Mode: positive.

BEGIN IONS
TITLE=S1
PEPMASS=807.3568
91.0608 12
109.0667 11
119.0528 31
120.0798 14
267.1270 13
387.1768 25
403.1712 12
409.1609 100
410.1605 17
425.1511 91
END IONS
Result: Small ions: 120.0798 C8H10N+. Formula: undetermined. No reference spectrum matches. RT = 442 s

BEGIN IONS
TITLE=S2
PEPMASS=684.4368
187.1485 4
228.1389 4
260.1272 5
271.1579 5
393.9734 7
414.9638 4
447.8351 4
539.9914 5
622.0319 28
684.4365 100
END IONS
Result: Formula: undetermined. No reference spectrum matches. RT = 568 s

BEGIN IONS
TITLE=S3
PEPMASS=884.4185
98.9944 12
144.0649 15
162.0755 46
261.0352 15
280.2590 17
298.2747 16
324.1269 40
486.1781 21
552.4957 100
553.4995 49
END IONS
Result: Small ions: 144.0649 C6H10NO3+. Formula: undetermined. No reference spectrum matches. RT = 581 s

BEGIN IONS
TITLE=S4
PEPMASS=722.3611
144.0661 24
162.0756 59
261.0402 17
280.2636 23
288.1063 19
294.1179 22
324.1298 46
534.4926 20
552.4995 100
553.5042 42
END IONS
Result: Small ions: 144.0661 C6H10NO3+. Formula: undetermined. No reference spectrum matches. RT = 611 s

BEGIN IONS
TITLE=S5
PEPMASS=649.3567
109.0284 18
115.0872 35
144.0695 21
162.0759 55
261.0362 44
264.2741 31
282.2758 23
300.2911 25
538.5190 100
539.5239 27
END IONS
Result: Small ions: 115.0872 C5H11N2O+. Formula: undetermined. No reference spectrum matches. RT = 626 s

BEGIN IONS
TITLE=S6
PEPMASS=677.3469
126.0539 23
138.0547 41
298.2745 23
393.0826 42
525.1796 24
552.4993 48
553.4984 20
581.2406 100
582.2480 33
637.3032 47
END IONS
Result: Formula: undetermined. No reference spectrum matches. RT = 666 s

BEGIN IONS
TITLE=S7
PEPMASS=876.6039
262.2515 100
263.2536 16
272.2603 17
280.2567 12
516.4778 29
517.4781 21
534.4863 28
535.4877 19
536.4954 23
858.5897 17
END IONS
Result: Mass differences fit H2O to 858.5897. Formula: undetermined. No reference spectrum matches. RT = 705 s

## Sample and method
Species: Solanum tuberosum
Acquired on: maXis Impact
Preparation in this study: Potato samples processed by six cooking methods, extracted, 5 ul injected on C18 reversed-phase UHPLC, Bruker maXis Impact, positive-mode LC-MS/MS.
Method: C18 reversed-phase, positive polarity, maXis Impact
Strain: Russet Burbank
Flesh color: White
Material: potato tuber
Treatment: Steamed
Dataset: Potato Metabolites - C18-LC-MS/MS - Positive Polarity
Tags: Potato metabolites
